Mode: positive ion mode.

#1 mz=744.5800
313.3113:5 (C20H41O2+)
221.1381:5 (C10H21O5+)
177.1123:35 (C8H17O4+)
175.0965:4 (C8H15O4+)
133.0860:100 (C6H13O3+)
131.0704:5 (C6H11O3+)
117.0910:11 (C6H13O2+)
111.1169:5 (C8H15+)
97.1010:8 (C7H13+)
Best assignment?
Tentatively CCCCCCCCCCCCCCCCOCCOCCOCCOCCOCCOCCOCCOCCOCCOCCOCCO or a related isomer (C38H78O12, [M+NH4]+). Class: Organooxygen compounds. Estimated probability 0.62. Retention time: 9.8 min.
Ranked candidates for C38H78O12 [M+NH4]+: CCCCCCCCCCCCCCCCOCCOCCOCCOCCOCCOCCOCCOCCOCCOCCOCCO 0.62; other 0.38

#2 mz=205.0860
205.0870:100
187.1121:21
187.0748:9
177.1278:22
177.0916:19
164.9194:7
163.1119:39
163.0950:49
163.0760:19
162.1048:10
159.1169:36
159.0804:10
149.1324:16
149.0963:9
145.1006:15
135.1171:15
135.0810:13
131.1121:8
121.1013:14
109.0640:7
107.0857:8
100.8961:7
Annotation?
Best ion formula, uncertain: C12H13O3+. A better scan would help confirm this. Retention time: 9.8 min.

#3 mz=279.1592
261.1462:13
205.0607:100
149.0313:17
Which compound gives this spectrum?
Ion formula C16H23O4+; adduct and structure open. A better scan would help confirm this. Much of the strong signal is not assigned to this ion. Retention time: 9.9 min.

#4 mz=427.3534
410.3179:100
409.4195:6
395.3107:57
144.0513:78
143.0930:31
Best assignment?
Ion formula C24H47N2O4+; adduct and structure open. A better scan would help confirm this. Much of the strong signal is not assigned to this ion. Retention time: 10.0 min.

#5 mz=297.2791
297.2773:12 (C19H37O2+ precursor)
265.2531:64 (C18H33O+)
247.2425:100 (C18H31+)
191.1796:13
177.1643:19
167.1434:9 (C11H19O+)
163.1484:25 (C12H19+)
153.1276:12 (C10H17O+)
149.1327:35 (C11H17+)
139.1120:15 (C9H15O+)
137.1326:10 (C10H17+)
135.1172:35 (C10H15+)
125.0962:12 (C8H13O+)
123.1169:12 (C9H15+)
121.1013:24 (C9H13+)
111.1168:20 (C8H15+)
111.0806:11 (C7H11O+)
109.1012:22 (C8H13+)
107.0855:11 (C8H11+)
97.1011:31 (C7H13+)
97.0647:10 (C6H9O+)
95.0854:23 (C7H11+)
Identity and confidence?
Ion C19H37O2+, likely [M+H]+ of C19H36O2; structure open. Class: Fatty Acyls. Estimated probability 0.83. Retention time: 10.0 min.

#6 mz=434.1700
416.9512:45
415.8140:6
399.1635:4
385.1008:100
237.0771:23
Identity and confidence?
Best ion formula, uncertain: C22H26F2N3O2S+. A better scan would help confirm this. Much of the strong signal is not assigned to this ion. Retention time: 10.1 min.

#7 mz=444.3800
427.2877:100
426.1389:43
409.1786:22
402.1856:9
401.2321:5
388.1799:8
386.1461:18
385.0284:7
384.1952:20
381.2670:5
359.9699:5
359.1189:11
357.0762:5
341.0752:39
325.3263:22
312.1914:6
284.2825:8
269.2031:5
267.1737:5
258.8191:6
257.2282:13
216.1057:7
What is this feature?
Reads as siloxane background ion. A better scan would help confirm this. Estimated probability 0.93. Retention time: 10.2 min.

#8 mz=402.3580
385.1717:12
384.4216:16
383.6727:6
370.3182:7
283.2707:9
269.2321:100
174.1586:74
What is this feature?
Ion formula C23H48NO4+; adduct and structure open. A better scan would help confirm this. Retention time: 10.2 min.

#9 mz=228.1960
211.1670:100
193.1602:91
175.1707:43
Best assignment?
Ion formula C13H26NO2+; adduct and structure open. A better scan would help confirm this. Retention time: 10.2 min.

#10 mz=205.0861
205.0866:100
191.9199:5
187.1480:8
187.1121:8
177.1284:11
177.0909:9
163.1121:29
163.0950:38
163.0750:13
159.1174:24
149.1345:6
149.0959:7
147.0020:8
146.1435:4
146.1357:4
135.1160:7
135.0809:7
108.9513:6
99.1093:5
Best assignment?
Best ion formula, uncertain: C12H13O3+. A better scan would help confirm this. Retention time: 10.3 min.

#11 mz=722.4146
722.4156:100 (C42H57N3NaO6+ precursor)
532.2790:61 (C29H39N3NaO5+)
213.1255:22 (C13H18NaO+)
191.1434:3 (C13H19O+)
What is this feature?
[M+Na]+ of C42H57N3O6; best candidate, uncertain: Antioxidant TH-1790, Cc1cc(C(C)(C)C)c(O)c(C)c1Cn1c(=O)n(Cc2c(C)cc(C(C)(C)C)c(O)c2C)c(=O)n(Cc2c(C)cc(C(C)(C)C)c(O)c2C)c1=O. Class: Benzene and substituted derivatives. Estimated probability 0.57. Retention time: 10.6 min.
Ranked candidates for C42H57N3O6 [M+Na]+: Antioxidant TH-1790, Cc1cc(C(C)(C)C)c(O)c(C)c1Cn1c(=O)n(Cc2c(C)cc(C(C)(C)C)c(O)c2C)c(=O)n(Cc2c(C)cc(C(C)(C)C)c(O)c2C)c1=O 0.57; CCc1cc(Cn2c(=O)n(Cc3cc(CC)c(O)c(C(C)(C)C)c3)c(=O)n(Cc3cc(CC)c(O)c(C(C)(C)C)c3)c2=O)cc(C(C)(C)C)c1O 0.04; CC(C)c1cc(Cn2c(=O)n(Cc3cc(C(C)C)c(O)c(C(C)C)c3)c(=O)n(Cc3cc(C(C)C)c(O)c(C(C)C)c3)c2=O)cc(C(C)C)c1O 0.04; other 0.35

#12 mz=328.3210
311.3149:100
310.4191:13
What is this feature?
Ion formula C20H42NO2+; adduct and structure open. A better scan would help confirm this. Much of the strong signal is not assigned to this ion. Retention time: 10.7 min.

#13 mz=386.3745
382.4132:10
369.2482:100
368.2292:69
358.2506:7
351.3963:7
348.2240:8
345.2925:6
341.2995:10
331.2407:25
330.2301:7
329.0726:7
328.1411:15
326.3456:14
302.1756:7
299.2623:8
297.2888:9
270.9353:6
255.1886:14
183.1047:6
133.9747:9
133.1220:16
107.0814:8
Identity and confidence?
Fragments with one fitting formula: 133.1220 C7H17O2+, 107.0814 C3H11N2O2+. Retention time: 10.7 min.

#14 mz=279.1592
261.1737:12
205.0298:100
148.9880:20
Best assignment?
Ion formula C16H23O4+; adduct and structure open. A better scan would help confirm this. Much of the strong signal is not assigned to this ion. Retention time: 10.7 min.

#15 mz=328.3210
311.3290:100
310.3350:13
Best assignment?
Best ion formula, uncertain: C20H42NO2+. Much of the strong signal is not assigned to this ion. Retention time: 10.9 min.

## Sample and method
Acquired on: LTQ Velos ETD
Method: LC-MS/MS lipidomics, positive mode
Run type: pooled QC
Title: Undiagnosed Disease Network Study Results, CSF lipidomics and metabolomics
